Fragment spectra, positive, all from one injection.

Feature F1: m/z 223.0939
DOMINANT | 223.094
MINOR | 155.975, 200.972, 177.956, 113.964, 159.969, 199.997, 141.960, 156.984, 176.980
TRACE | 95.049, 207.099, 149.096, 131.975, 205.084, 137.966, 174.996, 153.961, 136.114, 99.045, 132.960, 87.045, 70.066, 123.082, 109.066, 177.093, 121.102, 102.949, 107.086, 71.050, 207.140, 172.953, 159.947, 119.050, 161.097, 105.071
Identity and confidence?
Losses from the precursor: H2O to 205.084. Low-mass fragments fit 109.066 C7H9O+, 99.045 C5H7O2+, 87.045 C4H7O2+. It comes off at 1.3 min.

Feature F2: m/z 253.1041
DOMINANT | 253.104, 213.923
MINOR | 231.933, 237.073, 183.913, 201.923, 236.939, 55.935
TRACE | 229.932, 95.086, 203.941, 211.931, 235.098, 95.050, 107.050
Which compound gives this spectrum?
Tentative composition C11H18NaO5+. This spectrum alone may not be enough to confirm it. It comes off at 1.3 min.

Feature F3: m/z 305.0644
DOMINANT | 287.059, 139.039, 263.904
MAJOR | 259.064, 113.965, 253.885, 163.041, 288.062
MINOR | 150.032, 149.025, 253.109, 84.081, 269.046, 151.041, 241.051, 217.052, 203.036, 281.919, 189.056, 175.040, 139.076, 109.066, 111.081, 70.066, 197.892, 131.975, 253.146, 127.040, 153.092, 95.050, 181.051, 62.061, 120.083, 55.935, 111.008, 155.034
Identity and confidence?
Low-mass fragments fit 111.081 C7H11O+, 109.066 C7H9O+, 84.081 C5H10N+. It comes off at 1.3 min.

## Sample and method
Source: Homo sapiens
Mass spectrometer: Q Exactive
Preparation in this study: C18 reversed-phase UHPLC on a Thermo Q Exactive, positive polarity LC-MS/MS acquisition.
Method: C18 RP-UHPLC, positive mode, Q Exactive
Material: feces
Title: ONR HumanStudy
